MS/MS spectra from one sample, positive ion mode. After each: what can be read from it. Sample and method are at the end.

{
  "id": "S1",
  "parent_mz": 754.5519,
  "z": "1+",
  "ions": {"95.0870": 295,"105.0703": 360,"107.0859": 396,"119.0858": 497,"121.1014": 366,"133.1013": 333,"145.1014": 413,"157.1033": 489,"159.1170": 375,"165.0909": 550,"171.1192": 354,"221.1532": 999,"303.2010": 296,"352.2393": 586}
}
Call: Fragments with one fitting formula: 159.1170 C12H15+, 145.1014 C11H13+, 133.1013 C10H13+, 121.1014 C9H13+, 119.0858 C9H11+, 107.0859 C8H11+, 105.0703 C8H9+. Retention 418 s.

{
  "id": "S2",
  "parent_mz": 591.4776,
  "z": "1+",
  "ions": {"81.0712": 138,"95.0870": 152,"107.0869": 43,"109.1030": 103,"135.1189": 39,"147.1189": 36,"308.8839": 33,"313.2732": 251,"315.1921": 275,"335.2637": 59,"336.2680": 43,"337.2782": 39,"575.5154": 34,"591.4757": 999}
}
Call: Unassigned. Retention 419 s.

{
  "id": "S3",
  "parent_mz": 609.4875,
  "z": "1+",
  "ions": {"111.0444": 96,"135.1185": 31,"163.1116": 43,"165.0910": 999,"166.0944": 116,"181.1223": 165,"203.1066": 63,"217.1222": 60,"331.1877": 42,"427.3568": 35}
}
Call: The ion is C40H65O4+. This scan alone may not settle the call. Retention 423 s.
Annotated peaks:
- 217.1222 = C14H17O2+
- 203.1066 = C13H15O2+
- 181.1223 = C11H17O2+
- 165.0910 = C10H13O2+
- 163.1116 = C11H15O+
- 111.0444 = C6H7O2+

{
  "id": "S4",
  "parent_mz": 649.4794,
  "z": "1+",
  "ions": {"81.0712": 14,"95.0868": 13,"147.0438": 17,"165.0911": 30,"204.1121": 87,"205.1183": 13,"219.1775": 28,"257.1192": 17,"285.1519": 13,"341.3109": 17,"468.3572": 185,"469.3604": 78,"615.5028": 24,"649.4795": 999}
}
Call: Ion formula probably C40H66NaO5+. Retention 423 s.
Annotated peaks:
- 649.4795 = C40H66NaO5+ (precursor)
- 468.3572 = C29H49NaO3+•
- 165.0911 = C10H13O2+
- 147.0438 = C9H7O2+

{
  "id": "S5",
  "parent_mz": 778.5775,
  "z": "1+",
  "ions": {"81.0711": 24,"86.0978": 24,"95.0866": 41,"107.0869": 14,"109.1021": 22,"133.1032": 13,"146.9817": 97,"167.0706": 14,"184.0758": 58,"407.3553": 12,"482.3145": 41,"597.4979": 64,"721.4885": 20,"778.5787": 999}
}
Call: Fragments with one fitting formula: 109.1021 C8H13+, 95.0866 C7H11+. Retention 425 s.

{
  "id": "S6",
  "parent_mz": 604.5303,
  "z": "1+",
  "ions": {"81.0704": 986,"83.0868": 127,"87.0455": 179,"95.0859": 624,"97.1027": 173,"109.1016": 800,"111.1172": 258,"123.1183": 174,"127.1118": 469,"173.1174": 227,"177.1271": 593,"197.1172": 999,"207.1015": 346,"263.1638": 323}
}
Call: Ranked ion formulas (unconfirmed): C38H70NO4+ 0.87. If right, neutral C38H66O4, [M+NH4]+. If C38H70NO4+: peaks explained: 263.1638 C16H23O3+, 207.1015 C12H15O3+, 197.1172 C11H17O3+, 177.1271 C12H17O+, 173.1174 C9H17O3+, 127.1118 C8H15O+, 111.1172 C8H15+, 109.1016 C8H13+, 95.0859 C7H11+, 81.0704 C6H9+. Retention 427 s.

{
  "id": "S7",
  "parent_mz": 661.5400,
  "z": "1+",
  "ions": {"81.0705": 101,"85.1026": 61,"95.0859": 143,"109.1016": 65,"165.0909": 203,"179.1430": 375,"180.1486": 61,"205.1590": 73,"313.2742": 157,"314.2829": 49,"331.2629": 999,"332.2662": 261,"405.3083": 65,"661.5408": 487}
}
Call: Fragments with one fitting formula: 109.1016 C8H13+, 95.0859 C7H11+, 81.0705 C6H9+. Retention 427 s.

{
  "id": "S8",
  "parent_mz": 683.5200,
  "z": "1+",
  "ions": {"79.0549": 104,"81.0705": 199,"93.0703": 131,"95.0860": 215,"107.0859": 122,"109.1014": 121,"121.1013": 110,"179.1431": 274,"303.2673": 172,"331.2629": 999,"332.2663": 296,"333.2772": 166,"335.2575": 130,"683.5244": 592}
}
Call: Fragments with one fitting formula: 121.1013 C9H13+, 109.1014 C8H13+, 107.0859 C8H11+, 95.0860 C7H11+, 93.0703 C7H9+, 81.0705 C6H9+, 79.0549 C6H7+. Ranked ion formulas (unconfirmed): C38H71N2O8+ 0.33. Retention 428 s.

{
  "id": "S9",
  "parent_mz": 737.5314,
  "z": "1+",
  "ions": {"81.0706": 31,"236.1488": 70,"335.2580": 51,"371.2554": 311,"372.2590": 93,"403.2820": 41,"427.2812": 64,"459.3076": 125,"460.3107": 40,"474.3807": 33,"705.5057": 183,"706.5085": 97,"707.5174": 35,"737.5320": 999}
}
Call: Ion formula probably C41H73N2O9+. Retention 429 s.
Annotated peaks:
- 737.5320 = C41H73N2O9+ (precursor)
- 705.5057 = C40H69N2O8+ loss of CH4O
- 474.3807 = C26H52NO6+
- 459.3076 = C23H43N2O7+
- 427.2812 = C22H39N2O6+
- 403.2820 = C20H39N2O6+
- 371.2554 = C19H35N2O5+
- 335.2580 = C21H35O3+
- 236.1488 = C10H22NO5+
- 81.0706 = C6H9+
Structure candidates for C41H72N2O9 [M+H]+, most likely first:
- oceanalin A, COC(C=CCCCCCCCCCCCCC(OC1OC(CO)C(O)C(O)C1O)C(C)N)CCCCCCCC1NCCc2cc(O)c(O)cc21 0.38
- other 0.62

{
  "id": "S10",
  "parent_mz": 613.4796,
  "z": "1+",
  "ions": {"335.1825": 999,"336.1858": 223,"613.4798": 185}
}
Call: Ion formula probably C37H66NaO5+. Another ion of the same compound would help confirm this. Retention 432 s.
Annotated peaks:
- 613.4798 = C37H66NaO5+ (precursor)
- 335.1825 = C17H28NaO5+

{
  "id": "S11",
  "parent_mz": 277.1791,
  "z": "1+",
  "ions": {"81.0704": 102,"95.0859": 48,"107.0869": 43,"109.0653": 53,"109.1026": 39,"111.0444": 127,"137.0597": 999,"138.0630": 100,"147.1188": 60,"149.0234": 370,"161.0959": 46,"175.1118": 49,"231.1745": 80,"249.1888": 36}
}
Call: Ion C17H25O3+, likely [M+H]+ of C17H24O3; structure open. Retention 433 s.
Annotated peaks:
- 231.1745 = C16H23O+ loss of CH2O2
- 175.1118 = C12H15O+ loss of C5H10O2
- 161.0959 = C11H13O+ loss of C6H12O2
- 149.0234 = C8H5O3+ loss of C9H20
- 137.0597 = C8H9O2+ loss of C9H16O
- 111.0444 = C6H7O2+ loss of C11H18O
- 109.0653 = C7H9O+ loss of C10H16O2
- 95.0859 = C7H11+ loss of C10H14O3
- 81.0704 = C6H9+ loss of C11H16O3

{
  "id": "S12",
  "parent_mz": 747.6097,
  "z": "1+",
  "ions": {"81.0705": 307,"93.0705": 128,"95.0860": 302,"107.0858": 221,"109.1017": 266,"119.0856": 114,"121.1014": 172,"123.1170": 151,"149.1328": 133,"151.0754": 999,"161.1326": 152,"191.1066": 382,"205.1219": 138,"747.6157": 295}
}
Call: Fragments with one fitting formula: 161.1326 C12H17+, 149.1328 C11H17+, 123.1170 C9H15+, 121.1014 C9H13+, 119.0856 C9H11+, 109.1017 C8H13+, 107.0858 C8H11+, 95.0860 C7H11+, 93.0705 C7H9+, 81.0705 C6H9+. Retention 434 s.

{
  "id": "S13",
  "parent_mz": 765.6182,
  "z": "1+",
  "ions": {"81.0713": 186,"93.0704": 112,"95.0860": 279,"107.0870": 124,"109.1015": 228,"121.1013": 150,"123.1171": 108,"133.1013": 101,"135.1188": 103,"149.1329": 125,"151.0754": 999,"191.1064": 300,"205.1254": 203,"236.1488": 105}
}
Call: Fragments with one fitting formula: 149.1329 C11H17+, 133.1013 C10H13+, 123.1171 C9H15+, 121.1013 C9H13+, 109.1015 C8H13+, 95.0860 C7H11+, 93.0704 C7H9+. Retention 435 s.

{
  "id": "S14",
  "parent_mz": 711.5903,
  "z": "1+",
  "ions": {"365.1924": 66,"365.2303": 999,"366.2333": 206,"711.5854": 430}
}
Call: Ranked ion formulas (unconfirmed): C41H79N2O7+ 0.12. Retention 437 s.

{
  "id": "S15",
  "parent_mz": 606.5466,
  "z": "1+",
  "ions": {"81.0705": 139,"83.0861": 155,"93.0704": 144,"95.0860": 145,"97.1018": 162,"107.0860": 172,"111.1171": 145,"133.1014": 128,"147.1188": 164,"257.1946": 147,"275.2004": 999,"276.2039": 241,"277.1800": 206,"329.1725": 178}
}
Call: Ranked ion formulas (unconfirmed): C38H72NO4+ 0.58. If right, neutral C38H68O4, [M+NH4]+. If C38H72NO4+: fragment formulas: 277.1800 C17H25O3+, 275.2004 C18H27O2+, 133.1014 C10H13+, 111.1171 C8H15+, 107.0860 C8H11+, 97.1018 C7H13+, 95.0860 C7H11+, 93.0704 C7H9+, 83.0861 C6H11+, 81.0705 C6H9+. Retention 440 s.

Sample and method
Sample origin: Zea mays
Mass spectrometer: Q-Exactive
Sample: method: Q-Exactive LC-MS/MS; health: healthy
Study: 3D-Maize I
